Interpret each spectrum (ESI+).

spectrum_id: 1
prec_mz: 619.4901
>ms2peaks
	299.2578, 1 C18H35O3+
	321.2377, 11 C18H34NaO3+
	322.2414, 2
	323.2488, 1
	616.4712, 1
	617.4770, 1
	619.4907, 100 precursor
-> Best ion formula, uncertain: C36H68NaO6+. (p = 0.82). Retention 680 s.

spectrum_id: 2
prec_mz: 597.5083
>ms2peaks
	135.1158, 9 C10H15+
	179.1430, 4
	217.1936, 12 C16H25+
	235.2056, 14 C16H27O+
	253.2151, 21 C16H29O2+
	254.2174, 4
	281.2459, 6 C18H33O2+
	299.2567, 100 C18H35O3+
	300.2596, 18
	597.5104, 11 precursor
-> Best ion formula, uncertain: C36H69O6+. (p = 0.81). Retention 682 s.

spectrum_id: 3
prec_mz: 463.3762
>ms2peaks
	123.0428, 54 C7H7O2+
	124.0489, 8
	137.0598, 10 C8H9O2+
	143.0846, 5 C11H11+
	307.2978, 5 C21H39O+
	417.3344, 67 C27H45O3+
	418.3366, 21
	443.3468, 6
	461.3237, 100
	463.3779, 63 precursor
-> C29H51O4+; most likely C29H50O4 as [M+H]+. No structure assigned. (p = 0.77). Retention 682 s.

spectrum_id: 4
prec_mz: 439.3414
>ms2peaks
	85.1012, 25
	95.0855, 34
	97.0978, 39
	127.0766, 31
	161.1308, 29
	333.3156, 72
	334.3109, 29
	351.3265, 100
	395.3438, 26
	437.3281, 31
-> By mass alone: 95.0855 C7H11+, 85.1012 C6H13+. Retention 684 s.

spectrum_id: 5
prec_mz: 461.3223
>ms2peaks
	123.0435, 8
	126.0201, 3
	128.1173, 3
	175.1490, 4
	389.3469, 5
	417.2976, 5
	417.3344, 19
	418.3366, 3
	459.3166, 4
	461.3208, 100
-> Unassigned. Retention 686 s.

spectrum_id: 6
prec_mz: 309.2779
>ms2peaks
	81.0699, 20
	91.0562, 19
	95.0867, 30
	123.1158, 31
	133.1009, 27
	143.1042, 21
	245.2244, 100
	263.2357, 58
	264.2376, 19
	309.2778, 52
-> Likely the lipid FA 18:2 ethyl ester (C20H36O2, [M+H]+). Retention 687 s.

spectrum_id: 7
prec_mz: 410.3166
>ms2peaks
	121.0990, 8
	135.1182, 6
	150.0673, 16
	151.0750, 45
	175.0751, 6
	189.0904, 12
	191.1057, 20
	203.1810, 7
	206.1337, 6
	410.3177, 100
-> Unknown. Retention 692 s.

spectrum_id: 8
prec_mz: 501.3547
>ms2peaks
	110.0335, 1
	148.0119, 22 C6H5NaO3+•
	149.0184, 2
	166.0225, 4
	167.0301, 1 C6H8NaO4+
	204.0723, 1
	391.2891, 2
	498.3760, 1
	499.3405, 3
	501.3551, 100 precursor
-> C29H50NaO5+; most likely C29H50O5 as [M+Na]+. No structure assigned. Another ion of the same compound would help confirm this. (p = 0.85). Retention 692 s.

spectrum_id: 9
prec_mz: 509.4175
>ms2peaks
	127.0722, 11
	139.0757, 16 C8H11O2+
	163.0734, 7
	163.1152, 7
	417.3676, 8
	445.3667, 18 C29H49O3+
	491.4093, 100 C31H55O4+
	492.3544, 7
	492.4107, 28
	509.4110, 7
-> The ion is C31H57O5+. A better scan would help confirm this. (p = 0.92). Retention 693 s.

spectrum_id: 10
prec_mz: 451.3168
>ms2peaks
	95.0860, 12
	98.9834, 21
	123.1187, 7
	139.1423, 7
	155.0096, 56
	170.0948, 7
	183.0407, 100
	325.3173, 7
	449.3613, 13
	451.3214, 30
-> By mass alone: 95.0860 C7H11+. Retention 699 s.

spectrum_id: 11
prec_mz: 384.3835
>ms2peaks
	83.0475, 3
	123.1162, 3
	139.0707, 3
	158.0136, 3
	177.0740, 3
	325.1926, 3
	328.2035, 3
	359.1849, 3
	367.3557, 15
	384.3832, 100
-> A weak lead: FA 24:1, C24H46O2, [M+NH4]+. Retention 701 s.

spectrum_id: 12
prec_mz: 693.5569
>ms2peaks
	262.2576, 13
	326.3015, 9 C20H40NO2+
	550.5146, 43 C35H68NO3+
	551.5211, 23
	552.5370, 100
	553.5393, 44
	690.4423, 11
	691.4792, 29
	691.5410, 43
	693.5533, 51 precursor
-> C37H78N2O7P+; most likely C37H77N2O7P as [M+H]+. No structure assigned. A better scan would help confirm this. (p = 0.79). Retention 701 s.

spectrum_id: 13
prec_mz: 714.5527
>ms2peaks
	262.2521, 100 C18H32N+
	263.2513, 16
	272.2579, 11 C16H34NO2+
	280.2646, 15
	516.4737, 19 C34H62NO2+
	517.4789, 11 C31H65O5+
	518.4907, 12 C34H64NO2+
	534.4860, 37 C34H64NO3+
	696.5364, 54 C40H74NO8+
	697.5410, 21
-> A weak lead: HexCer 34:2;O3, C40H75NO9, [M+H]+. (p = 0.58). Retention 702 s.

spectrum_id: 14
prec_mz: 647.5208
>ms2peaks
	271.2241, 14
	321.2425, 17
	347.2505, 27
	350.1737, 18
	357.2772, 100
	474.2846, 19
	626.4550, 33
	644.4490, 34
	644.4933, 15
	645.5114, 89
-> The ion is C40H71O6+. A better scan would help confirm this. Retention 702 s.

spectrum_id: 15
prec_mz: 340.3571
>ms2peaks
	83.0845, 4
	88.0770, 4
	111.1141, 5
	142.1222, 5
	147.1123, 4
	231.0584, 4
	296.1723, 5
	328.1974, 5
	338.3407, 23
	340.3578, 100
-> Best ion formula, uncertain: C22H46NO+. Retention 703 s.

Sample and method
Source: Mus musculus
Instrument: Bruker impact HD (Q-TOF)
Preparation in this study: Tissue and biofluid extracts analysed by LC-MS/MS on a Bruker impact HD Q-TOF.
Treatment: saline (vehicle control)
Material: feces
Time: embryonic day 17.5
Dataset: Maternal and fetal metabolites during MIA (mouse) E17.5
Keywords: Microbiome, pregnancy, fetomaternal
Accession: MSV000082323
